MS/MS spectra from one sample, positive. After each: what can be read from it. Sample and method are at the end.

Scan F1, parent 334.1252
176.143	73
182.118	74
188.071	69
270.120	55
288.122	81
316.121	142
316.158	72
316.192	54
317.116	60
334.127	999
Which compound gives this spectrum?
Ion formula probably C15H21NNaO6+. This ion alone may not settle the call. (p = 0.87). tR 3.4 min.
Fragment ions: 176.143 C12H18N+; 182.118 C10H16NO2+; 188.071 C11H10NO2+; 288.122 C14H19NNaO4+ (loss of CH2O2); 334.127 precursor

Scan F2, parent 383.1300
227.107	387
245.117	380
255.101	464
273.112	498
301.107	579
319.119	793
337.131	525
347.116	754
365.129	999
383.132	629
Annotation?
Probably not a sample metabolite as such: calcium adduct ion, CaC18H28O4Cl+. (p = 0.62). tR 3.4 min.

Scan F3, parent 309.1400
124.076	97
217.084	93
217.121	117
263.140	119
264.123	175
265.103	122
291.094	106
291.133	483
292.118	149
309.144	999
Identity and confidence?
Probably not a sample metabolite as such: calcium adduct ion, CaC10H27N3O3S+. (p = 0.53). tR 3.4 min.

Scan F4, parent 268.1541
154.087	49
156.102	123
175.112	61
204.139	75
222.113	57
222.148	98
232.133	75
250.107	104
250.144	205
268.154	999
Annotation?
Ion formula probably C14H22NO4+. (p = 0.61). tR 3.5 min.
Fragment ions: 154.087 C8H12NO2+; 156.102 C8H14NO2+; 175.112 C12H15O+ (loss of C2H7NO3); 204.139 C13H18NO+ (loss of CH2O2 + H2O); 222.113 C12H16NO3+ (loss of C2H6O); 222.148 C13H20NO2+ (loss of CH2O2); 232.133 C14H18NO2+ (loss of 2 H2O); 250.144 C14H20NO3+ (loss of H2O); 268.154 precursor

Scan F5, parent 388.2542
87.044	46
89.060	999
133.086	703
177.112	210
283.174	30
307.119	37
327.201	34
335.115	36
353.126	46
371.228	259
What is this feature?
[M+NH4]+ of C16H34O9, probably Octaethylene glycol, OCCOCCOCCOCCOCCOCCOCCOCCO. Class: Organooxygen compounds. (p = 0.90). tR 3.5 min.
Ranked candidates for C16H34O9 [M+NH4]+: Octaethylene glycol, OCCOCCOCCOCCOCCOCCOCCOCCO 0.90; other 0.10
Fragment ions: 87.044 C4H7O2+; 89.060 C4H9O2+ (piece *CCOCCO); 177.112 C8H17O4+ (piece *CCOCCOCCOCCO); 371.228 C16H35O9+ (loss of NH3)

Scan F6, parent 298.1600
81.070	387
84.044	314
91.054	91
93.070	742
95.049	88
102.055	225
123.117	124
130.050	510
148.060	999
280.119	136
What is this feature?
Low-mass fragments fit 123.117 C9H15+, 102.055 C4H8NO2+, 95.049 C6H7O+, 93.070 C7H9+, 91.054 C7H7+, 84.044 C4H6NO+, 81.070 C6H9+. Possible markers: 84.044 (glutamate or glutamine fragment). tR 3.6 min.

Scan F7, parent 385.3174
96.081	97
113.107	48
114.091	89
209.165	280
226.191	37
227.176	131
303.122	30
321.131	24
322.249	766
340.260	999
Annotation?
Neutral losses: C2H7N to 340.260. Low-mass fragments fit 114.091 C6H12NO+, 96.081 C6H10N+. Ranked ion formulas (unconfirmed): C20H41N4O3+ 0.28. tR 3.6 min.

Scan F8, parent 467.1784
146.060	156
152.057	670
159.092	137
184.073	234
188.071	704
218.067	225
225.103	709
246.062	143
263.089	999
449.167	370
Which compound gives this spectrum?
C21H23N8O5+; most likely C21H22N8O5 as [M+H]+. No structure assigned. Class: Carboxylic acids and derivatives. (p = 0.83). tR 3.7 min.
Fragment ions: 146.060 C9H8NO+; 152.057 C5H6N5O+; 159.092 C10H11N2+; 184.073 C9H12O4+•; 188.071 C11H10NO2+; 218.067 C9H8N5O2+; 225.103 C14H13N2O+; 246.062 C10H8N5O3+; 263.089 C10H11N6O3+; 449.167 C21H21N8O4+ (loss of H2O)

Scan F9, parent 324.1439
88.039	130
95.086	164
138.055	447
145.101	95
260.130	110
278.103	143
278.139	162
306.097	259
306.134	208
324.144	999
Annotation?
C16H22NO6+; most likely C16H21NO6 as [M+H]+. No structure assigned. (p = 0.72). tR 3.7 min.
Fragment ions: 88.039 C3H6NO2+; 95.086 C7H11+; 138.055 C7H8NO2+; 278.103 C14H16NO5+ (loss of C2H6O); 278.139 C15H20NO4+ (loss of CH2O2); 306.134 C16H20NO5+ (loss of H2O); 324.144 precursor

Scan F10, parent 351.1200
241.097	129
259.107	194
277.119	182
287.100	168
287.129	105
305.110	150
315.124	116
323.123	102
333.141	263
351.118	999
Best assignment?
Ion formula probably C16H19N2O7+. (p = 0.75). tR 3.8 min.
Fragment ions: 241.097 C14H13N2O2+; 277.119 C14H17N2O4+ (loss of C2H2O3); 287.100 C12H17NO7+•; 323.123 C15H19N2O6+ (loss of CO); 351.118 precursor

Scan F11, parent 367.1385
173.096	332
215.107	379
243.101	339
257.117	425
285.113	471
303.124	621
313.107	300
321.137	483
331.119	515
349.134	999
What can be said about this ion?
Neutral losses: 3 H2O to 313.107, CH2O2 + H2O to 303.124. tR 3.8 min.

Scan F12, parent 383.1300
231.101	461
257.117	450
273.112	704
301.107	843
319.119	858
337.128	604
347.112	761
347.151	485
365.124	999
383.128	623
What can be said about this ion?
Probably not a sample metabolite as such: calcium adduct ion, CaC18H28O4Cl+. (p = 0.62). tR 3.8 min.

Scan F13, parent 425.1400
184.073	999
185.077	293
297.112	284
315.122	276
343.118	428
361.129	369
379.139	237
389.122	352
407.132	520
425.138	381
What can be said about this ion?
Probably not a sample metabolite as such: calcium adduct ion, CaC15H31NO8S+. A better scan would help confirm this. (p = 0.69). tR 3.8 min.

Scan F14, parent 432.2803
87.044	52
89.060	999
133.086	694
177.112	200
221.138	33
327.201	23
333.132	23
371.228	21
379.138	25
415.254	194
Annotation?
[M+NH4]+ of C18H38O10, probably Nonaethylene glycol, OCCOCCOCCOCCOCCOCCOCCOCCOCCO. Class: Organooxygen compounds. (p = 0.88). tR 3.8 min.
Ranked candidates for C18H38O10 [M+NH4]+: Nonaethylene glycol, OCCOCCOCCOCCOCCOCCOCCOCCOCCO 0.88; other 0.12
Fragment ions: 87.044 C4H7O2+; 89.060 C4H9O2+ (piece *CCOCCO); 177.112 C8H17O4+ (piece *CCOCCOCCOCCO); 415.254 C18H39O10+ (loss of NH3)

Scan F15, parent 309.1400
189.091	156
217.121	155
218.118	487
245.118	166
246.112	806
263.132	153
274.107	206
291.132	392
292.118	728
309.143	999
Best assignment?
Not annotated. tR 3.8 min.

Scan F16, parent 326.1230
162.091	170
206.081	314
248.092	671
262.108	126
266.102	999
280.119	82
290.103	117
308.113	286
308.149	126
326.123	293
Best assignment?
Tentatively O=C(O)CCCC(NC(Cc1ccc(O)cc1)C(=O)O)C(=O)O or a related isomer (C15H19NO7, [M+H]+). (p = 0.57). tR 3.9 min.
Ranked candidates for C15H19NO7 [M+H]+: O=C(O)CCCC(NC(Cc1ccc(O)cc1)C(=O)O)C(=O)O 0.28; CC(=O)OC(C)C(NC(Cc1ccc(O)cc1)C(=O)O)C(=O)O 0.18; other 0.54
Fragment ions: 162.091 C10H12NO+; 206.081 C11H12NO3+; 248.092 C13H14NO4+ (loss of C2H6O3); 262.108 C14H16NO4+ (loss of CH2O2 + H2O); 266.102 C13H16NO5+ (loss of C2H4O2); 280.119 C14H18NO5+ (loss of CH2O2); 290.103 C15H16NO5+ (loss of 2 H2O); 308.113 C15H18NO6+ (loss of H2O); 326.123 precursor

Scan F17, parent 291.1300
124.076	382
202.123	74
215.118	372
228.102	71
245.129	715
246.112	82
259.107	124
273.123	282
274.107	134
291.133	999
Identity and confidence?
Low-mass fragments fit 124.076 C7H10NO+. tR 3.9 min.

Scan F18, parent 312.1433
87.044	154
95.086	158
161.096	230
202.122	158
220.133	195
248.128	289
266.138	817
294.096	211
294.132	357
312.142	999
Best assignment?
Neutral losses: CH2O2 to 266.138, CH2O2 + H2O to 248.128. Low-mass fragments fit 95.086 C7H11+, 87.044 C4H7O2+. tR 3.9 min.

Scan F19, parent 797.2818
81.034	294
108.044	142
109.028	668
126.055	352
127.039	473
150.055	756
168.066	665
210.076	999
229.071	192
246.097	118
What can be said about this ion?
Ion formula probably C32H49N2O21+. (p = 0.55). tR 3.9 min.
Fragment ions: 81.034 C5H5O+; 108.044 C6H6NO+; 109.028 C6H5O2+; 126.055 C6H8NO2+; 127.039 C6H7O3+; 150.055 C8H8NO2+; 168.066 C8H10NO3+; 210.076 C10H12NO4+; 229.071 C10H13O6+; 246.097 C10H16NO6+

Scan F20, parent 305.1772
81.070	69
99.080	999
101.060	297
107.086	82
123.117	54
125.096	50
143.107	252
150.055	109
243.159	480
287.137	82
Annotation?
Low-mass fragments fit 143.107 C8H15O2+, 125.096 C8H13O+, 123.117 C9H15+, 107.086 C8H11+, 101.060 C5H9O2+, 99.080 C6H11O+, 81.070 C6H9+. Ranked ion formulas (unconfirmed): C15H29O4S+ 0.49. tR 3.9 min.

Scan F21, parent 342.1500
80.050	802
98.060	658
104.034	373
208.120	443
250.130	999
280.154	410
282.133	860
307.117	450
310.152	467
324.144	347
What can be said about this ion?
Probably not a sample metabolite as such: calcium adduct ion, CaC11H30N2O5S+. (p = 0.55). tR 3.9 min.

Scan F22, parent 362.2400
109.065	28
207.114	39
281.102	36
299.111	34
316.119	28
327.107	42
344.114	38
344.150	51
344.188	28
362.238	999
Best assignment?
Low-mass fragments fit 109.065 C7H9O+. tR 3.9 min.

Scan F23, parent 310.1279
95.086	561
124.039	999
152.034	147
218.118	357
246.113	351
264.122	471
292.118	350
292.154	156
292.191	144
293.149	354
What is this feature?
Probably not a sample metabolite as such: calcium adduct ion, CaC12H25NO4Na+. (p = 0.56). tR 3.9 min.

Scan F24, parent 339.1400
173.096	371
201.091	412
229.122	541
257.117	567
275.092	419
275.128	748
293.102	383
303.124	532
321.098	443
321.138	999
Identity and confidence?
Probably not a sample metabolite as such: calcium adduct ion, CaC17H28O2Cl+. (p = 0.63). tR 4.0 min.

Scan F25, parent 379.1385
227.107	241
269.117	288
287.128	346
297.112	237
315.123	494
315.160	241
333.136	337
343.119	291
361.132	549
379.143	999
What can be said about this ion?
Neutral losses: 2 H2O to 343.119, CH2O2 + H2O to 315.123. tR 4.0 min.

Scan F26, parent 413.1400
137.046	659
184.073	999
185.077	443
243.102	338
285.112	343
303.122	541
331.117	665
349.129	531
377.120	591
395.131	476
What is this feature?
Probably not a sample metabolite as such: calcium adduct ion, CaC14H31NO8S+. A better scan would help confirm this. (p = 0.84). tR 4.0 min.

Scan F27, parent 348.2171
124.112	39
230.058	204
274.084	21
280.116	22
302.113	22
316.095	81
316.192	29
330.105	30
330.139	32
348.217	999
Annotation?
Ion formula probably C20H30NO4+. A better scan would help confirm this. tR 4.0 min.

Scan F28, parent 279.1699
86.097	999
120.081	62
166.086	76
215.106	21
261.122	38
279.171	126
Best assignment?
Tentatively H-Leu-Phe-OH, CC(C)CC(N)C(=O)NC(Cc1ccccc1)C(=O)O or a related isomer (C15H22N2O3, [M+H]+). Class: Carboxylic acids and derivatives. (p = 0.59). tR 4.0 min.
Ranked candidates for C15H22N2O3 [M+H]+: H-Leu-Phe-OH, CC(C)CC(N)C(=O)NC(Cc1ccccc1)C(=O)O 0.27; H-Ile-Phe, CCC(C)C(N)C(=O)NC(Cc1ccccc1)C(=O)O 0.07; other 0.66
Fragment ions: 86.097 C5H12N+; 120.081 C8H10N+; 166.086 C9H12NO2+; 279.171 precursor

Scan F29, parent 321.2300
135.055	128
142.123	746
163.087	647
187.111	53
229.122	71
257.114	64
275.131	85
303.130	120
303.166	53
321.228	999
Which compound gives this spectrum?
Low-mass fragments fit 142.123 C8H16NO+. Ranked ion formulas (unconfirmed): C15H34N2O3P+ 0.29. tR 4.0 min.

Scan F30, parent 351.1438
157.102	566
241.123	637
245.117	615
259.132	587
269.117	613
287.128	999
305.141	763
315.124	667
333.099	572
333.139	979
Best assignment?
Neutral losses: 2 H2O to 315.124, CH2O2 + H2O to 287.128. Low-mass fragments fit 157.102 C12H13+. tR 4.0 min.

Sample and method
Source given for the study: environmental samples
Mass spectrometer: Q Exactive
Study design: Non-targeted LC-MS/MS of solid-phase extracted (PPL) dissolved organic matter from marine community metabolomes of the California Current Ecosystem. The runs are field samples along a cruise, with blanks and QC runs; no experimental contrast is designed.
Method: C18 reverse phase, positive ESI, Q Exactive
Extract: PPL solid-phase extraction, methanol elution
Latitude and longitude as deposited: 34.85 N, 121.58 W
Material: seawater dissolved organic matter
Dataset: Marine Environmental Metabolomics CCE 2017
